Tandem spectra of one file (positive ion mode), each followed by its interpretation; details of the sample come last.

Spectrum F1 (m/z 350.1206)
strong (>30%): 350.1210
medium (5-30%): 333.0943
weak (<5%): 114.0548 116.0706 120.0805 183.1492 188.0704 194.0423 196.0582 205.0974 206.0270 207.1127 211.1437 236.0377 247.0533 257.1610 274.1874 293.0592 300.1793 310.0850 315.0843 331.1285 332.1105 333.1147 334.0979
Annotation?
Ion C15H21NNaO7+, likely [M+Na]+ of C15H21NO7; structure open. Another ion of the same compound would help confirm this. (p = 0.79). RT 1.9 min.
Assigned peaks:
  350.1210 C15H21NNaO7+ precursor
  333.0943 C15H18NaO7+
  332.1105 C15H19NNaO6+
  194.0423 C7H9NNaO4+
  120.0805 C8H10N+
  116.0706 C5H10NO2+

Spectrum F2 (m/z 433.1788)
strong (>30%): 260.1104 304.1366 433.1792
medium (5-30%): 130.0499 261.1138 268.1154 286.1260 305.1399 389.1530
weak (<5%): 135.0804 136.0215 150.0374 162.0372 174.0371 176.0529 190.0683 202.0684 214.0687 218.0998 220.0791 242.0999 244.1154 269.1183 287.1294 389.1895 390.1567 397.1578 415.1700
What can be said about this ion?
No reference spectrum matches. Candidate ion formulas, none certain: C22H29N2O5S+ 0.69. The first would be C22H28N2O5S as [M+H]+. Assuming C22H29N2O5S+: main product ions: 389.1530 C20H25N2O4S+, 304.1366 C17H22NO2S+, 286.1260 C17H20NOS+, 268.1154 C17H18NS+, 260.1104 C15H18NOS+, 220.0791 C12H14NOS+, 202.0684 C12H12NS+, 176.0529 C10H10NS+, 136.0215 C7H6NS+, 130.0499 C5H8NO3+. Neutral losses: C5H7NO3 to 304.1366. RT 1.9 min.

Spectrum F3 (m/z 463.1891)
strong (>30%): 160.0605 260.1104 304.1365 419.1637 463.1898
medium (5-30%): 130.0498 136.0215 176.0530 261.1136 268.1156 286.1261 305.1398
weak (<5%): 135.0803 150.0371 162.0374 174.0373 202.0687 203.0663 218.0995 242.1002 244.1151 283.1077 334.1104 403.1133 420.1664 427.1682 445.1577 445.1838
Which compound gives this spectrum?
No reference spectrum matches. Candidate ion formulas, none certain: C23H31N2O6S+ 0.32. Neutral losses: C8H13NO5 to 260.1104. Low-mass fragments fit 130.0498 C5H8NO3+. RT 1.9 min.

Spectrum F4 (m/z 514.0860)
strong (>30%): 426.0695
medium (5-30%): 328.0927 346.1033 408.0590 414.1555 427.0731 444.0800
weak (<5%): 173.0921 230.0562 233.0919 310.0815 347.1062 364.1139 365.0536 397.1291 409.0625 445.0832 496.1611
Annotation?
Ion C19H21N3O12P+, likely [M+H]+ of C19H20N3O12P; structure open. (p = 0.89). RT 2.0 min.
Assigned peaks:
  444.0800 C16H19N3O10P+
  426.0695 C16H17N3O9P+
  408.0590 C16H15N3O8P+
  364.1139 C16H18N3O7+
  230.0562 C11H8N3O3+
Ranked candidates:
  C=C(OP(=O)(O)OCC(O)C(O)C(O)Cn1c2nc(=O)[nH]c(=O)c-2cc2ccc(O)cc21)C(=O)O as [M+H]+, p=0.17
  O=C(O)C(O)COP(=O)(O)OCC(O)C(O)C(O)Cn1c2cc(=O)ccc-2cc2c(=O)[nH]c(=O)[nH]c21 as [M+H-H2O]+, p=0.07
  not listed, p=0.76

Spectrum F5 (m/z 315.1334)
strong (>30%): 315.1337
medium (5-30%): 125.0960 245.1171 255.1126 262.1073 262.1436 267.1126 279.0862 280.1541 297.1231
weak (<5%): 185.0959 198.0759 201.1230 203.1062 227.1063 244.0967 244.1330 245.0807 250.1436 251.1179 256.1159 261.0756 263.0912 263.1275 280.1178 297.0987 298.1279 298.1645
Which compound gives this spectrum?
Ion C17H19N2O4+, likely [M+H]+ of C17H18N2O4; structure open. (p = 0.77). RT 2.0 min.
Assigned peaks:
  315.1337 C17H19N2O4+ precursor
  297.1231 C17H17N2O3+
  267.1126 C16H15N2O2+
  262.1073 C14H16NO4+
  255.1126 C15H15N2O2+
  251.1179 C16H15N2O+
  245.1171 C15H17O3+
  245.0807 C14H13O4+
  244.1330 C15H18NO2+
  244.0967 C14H14NO3+
  227.1063 C15H15O2+
  203.1062 C13H15O2+
  198.0759 C9H12NO4+
  185.0959 C13H13O+
  125.0960 C8H13O+

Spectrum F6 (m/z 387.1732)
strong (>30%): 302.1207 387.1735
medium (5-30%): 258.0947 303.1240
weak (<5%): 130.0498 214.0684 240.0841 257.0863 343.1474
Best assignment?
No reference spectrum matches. Candidate ion formulas, none certain: C21H27N2O3S+ 0.59. The first would be C21H26N2O3S as [M+H]+. Assuming C21H27N2O3S+: fragment formulas: 302.1207 C17H20NO2S+, 258.0947 C15H16NOS+. RT 2.0 min.

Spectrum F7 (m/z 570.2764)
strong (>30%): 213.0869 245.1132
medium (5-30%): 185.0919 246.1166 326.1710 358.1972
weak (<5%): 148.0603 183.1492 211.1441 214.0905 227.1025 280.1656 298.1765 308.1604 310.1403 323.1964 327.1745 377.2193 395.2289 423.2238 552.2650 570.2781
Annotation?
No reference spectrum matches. Formula: undetermined. RT 2.1 min.

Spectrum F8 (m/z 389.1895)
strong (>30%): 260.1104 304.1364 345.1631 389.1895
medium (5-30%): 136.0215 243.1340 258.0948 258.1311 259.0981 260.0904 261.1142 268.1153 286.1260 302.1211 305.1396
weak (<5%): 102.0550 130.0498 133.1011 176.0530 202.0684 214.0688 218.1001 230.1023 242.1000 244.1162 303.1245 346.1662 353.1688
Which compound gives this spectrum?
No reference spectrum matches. Candidate ion formulas, none certain: C21H29N2O3S+ 0.54. The first would be C21H28N2O3S as [M+H]+. Assuming C21H29N2O3S+: fragments: 353.1688 C21H25N2OS+, 345.1631 C19H25N2O2S+, 304.1364 C17H22NO2S+, 302.1211 C17H20NO2S+, 286.1260 C17H20NOS+, 268.1153 C17H18NS+, 260.1104 C15H18NOS+, 258.1311 C16H20NS+, 258.0948 C15H16NOS+, 242.1000 C15H16NS+, 202.0684 C12H12NS+, 136.0215 C7H6NS+, 130.0498 C5H8NO3+, 102.0550 C4H8NO2+. RT 2.1 min.

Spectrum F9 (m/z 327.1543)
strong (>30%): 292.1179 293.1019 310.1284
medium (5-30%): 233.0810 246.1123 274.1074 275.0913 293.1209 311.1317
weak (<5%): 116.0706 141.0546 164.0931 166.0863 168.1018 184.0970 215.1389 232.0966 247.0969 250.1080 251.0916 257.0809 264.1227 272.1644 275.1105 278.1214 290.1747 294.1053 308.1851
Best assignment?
Ion formula probably C15H23N2O6+. (p = 0.87). RT 2.1 min.
Assigned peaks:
  310.1284 C15H20NO6+
  292.1179 C15H18NO5+
  274.1074 C15H16NO4+
  246.1123 C14H16NO3+
  233.0810 C13H13O4+
  215.1389 C10H19N2O3+

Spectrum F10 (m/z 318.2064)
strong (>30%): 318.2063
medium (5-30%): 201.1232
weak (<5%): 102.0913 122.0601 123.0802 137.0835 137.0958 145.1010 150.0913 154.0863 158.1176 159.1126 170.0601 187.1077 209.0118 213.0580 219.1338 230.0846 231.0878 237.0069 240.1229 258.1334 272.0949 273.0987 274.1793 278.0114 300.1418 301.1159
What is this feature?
Ion formula probably C19H28NO3+. RT 2.1 min.

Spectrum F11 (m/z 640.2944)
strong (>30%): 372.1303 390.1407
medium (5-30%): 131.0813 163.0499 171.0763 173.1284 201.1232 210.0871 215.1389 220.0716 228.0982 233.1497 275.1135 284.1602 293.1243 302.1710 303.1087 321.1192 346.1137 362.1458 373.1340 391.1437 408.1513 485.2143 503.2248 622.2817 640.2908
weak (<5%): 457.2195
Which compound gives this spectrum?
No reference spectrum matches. Formula: undetermined. Low-mass fragments fit 171.0763 C7H11N2O3+, 131.0813 C5H11N2O2+. RT 2.1 min.

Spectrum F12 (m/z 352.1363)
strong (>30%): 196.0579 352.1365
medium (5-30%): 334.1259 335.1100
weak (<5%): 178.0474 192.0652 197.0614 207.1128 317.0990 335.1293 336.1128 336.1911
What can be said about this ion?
Ion C15H23NNaO7+, likely [M+Na]+ of C15H23NO7; structure open. Another ion of the same compound would help confirm this. (p = 0.77). RT 2.1 min.
Assigned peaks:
  352.1365 C15H23NNaO7+ precursor
  335.1100 C15H20NaO7+
  334.1259 C15H21NNaO6+
  196.0579 C7H11NNaO4+

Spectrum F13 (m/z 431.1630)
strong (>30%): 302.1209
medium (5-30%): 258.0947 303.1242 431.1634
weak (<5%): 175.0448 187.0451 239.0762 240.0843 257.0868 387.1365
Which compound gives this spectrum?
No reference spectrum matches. Candidate ion formulas, none certain: C22H27N2O5S+ 0.67. The first would be C22H26N2O5S as [M+H]+. Assuming C22H27N2O5S+: fragments: 302.1209 C17H20NO2S+, 258.0947 C15H16NOS+. Neutral losses: C5H7NO3 to 302.1209. RT 2.2 min.

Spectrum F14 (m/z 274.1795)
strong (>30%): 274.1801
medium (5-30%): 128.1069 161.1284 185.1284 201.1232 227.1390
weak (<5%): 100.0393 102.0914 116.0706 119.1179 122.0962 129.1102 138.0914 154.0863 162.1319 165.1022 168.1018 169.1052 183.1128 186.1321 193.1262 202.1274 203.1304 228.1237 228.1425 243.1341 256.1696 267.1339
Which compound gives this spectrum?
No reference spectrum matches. Formula: undetermined. Neutral losses: H2O to 256.1696. Low-mass fragments fit 154.0863 C8H12NO2+, 138.0914 C8H12NO+, 122.0962 C8H12N+, 116.0706 C5H10NO2+, 102.0914 C5H12NO+, 100.0393 C4H6NO2+. RT 2.2 min.

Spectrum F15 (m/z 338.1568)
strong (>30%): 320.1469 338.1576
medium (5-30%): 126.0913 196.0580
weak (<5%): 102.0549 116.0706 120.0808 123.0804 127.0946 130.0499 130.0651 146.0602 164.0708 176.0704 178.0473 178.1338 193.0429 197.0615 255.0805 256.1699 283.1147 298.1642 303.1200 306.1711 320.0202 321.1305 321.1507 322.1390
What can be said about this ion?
Ion formula probably C15H25NNaO6+. (p = 0.58). RT 2.2 min.
Assigned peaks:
  338.1576 C15H25NNaO6+ precursor
  320.1469 C15H23NNaO5+
  196.0580 C7H11NNaO4+
  176.0704 C10H10NO2+
  126.0913 C7H12NO+

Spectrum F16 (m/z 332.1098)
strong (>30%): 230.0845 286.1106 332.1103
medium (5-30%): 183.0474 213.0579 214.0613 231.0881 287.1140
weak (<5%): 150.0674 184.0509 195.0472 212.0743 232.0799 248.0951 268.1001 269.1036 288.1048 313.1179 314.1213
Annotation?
Ion formula probably C15H19NNaO6+. Another ion of the same compound would help confirm this. Some main peaks are unassigned, so the spectrum may be mixed. RT 2.2 min.

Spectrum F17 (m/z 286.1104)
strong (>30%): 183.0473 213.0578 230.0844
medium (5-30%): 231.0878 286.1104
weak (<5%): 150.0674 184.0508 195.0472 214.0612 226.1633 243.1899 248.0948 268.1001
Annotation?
Ion C13H20NO4S+, likely [M+H]+ of C13H19NO4S; structure open. (p = 0.75). RT 2.3 min.
Assigned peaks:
  286.1104 C13H20NO4S+ precursor
  230.0844 C10H16NO3S+
  213.0578 C10H13O3S+
  183.0473 C9H11O2S+

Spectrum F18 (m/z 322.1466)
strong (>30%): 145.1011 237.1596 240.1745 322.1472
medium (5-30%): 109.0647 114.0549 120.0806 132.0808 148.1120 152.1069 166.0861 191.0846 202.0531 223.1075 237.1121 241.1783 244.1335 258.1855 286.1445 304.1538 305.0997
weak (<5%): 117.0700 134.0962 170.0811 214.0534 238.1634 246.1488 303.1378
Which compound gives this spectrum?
Ion formula probably C17H24NO3S+. (p = 0.58). RT 2.3 min.
Assigned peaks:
  322.1472 C17H24NO3S+ precursor
  286.1445 C17H20NO3+
  258.1855 C17H24NO+
  246.1488 C15H20NO2+
  244.1335 C15H18NO2+
  240.1745 C17H22N+
  214.0534 C9H12NO3S+
  202.0531 C8H12NO3S+
  191.0846 C15H11+
  170.0811 C8H12NO3+
  166.0861 C9H12NO2+
  152.1069 C9H14NO+
  148.1120 C10H14N+
  145.1011 C11H13+
  134.0962 C9H12N+
  132.0808 C9H10N+
  120.0806 C8H10N+
  117.0700 C9H9+
  114.0549 C5H8NO2+
  109.0647 C7H9O+

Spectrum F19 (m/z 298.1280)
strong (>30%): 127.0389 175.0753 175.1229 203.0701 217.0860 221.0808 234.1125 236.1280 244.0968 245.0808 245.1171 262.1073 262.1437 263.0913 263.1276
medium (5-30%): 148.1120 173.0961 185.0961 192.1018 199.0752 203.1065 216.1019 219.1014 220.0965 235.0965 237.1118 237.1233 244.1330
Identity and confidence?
Ion formula probably C14H20NO6+. (p = 0.88). RT 2.3 min.
Assigned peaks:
  263.0913 C14H15O5+
  262.1073 C14H16NO4+
  245.0808 C14H13O4+
  244.0968 C14H14NO3+
  237.1118 C13H17O4+
  236.1280 C13H18NO3+
  235.0965 C13H15O4+
  234.1125 C13H16NO3+
  221.0808 C12H13O4+
  220.0965 C12H14NO3+
  219.1014 C13H15O3+
  217.0860 C13H13O3+
  216.1019 C13H14NO2+
  203.1065 C13H15O2+
  203.0701 C12H11O3+
  199.0752 C13H11O2+
  192.1018 C11H14NO2+
  185.0961 C13H13O+
  175.0753 C11H11O2+
  173.0961 C12H13O+
  148.1120 C10H14N+
  127.0389 C6H7O3+

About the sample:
Species: Streptomyces sp.
Mass spectrometer: Q Exactive
Study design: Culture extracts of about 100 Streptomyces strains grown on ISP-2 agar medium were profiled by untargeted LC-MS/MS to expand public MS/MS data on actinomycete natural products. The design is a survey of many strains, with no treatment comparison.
Medium: ISP-2 agar
Material: culture extract
Time: 14 days
Extract: methanol
Method: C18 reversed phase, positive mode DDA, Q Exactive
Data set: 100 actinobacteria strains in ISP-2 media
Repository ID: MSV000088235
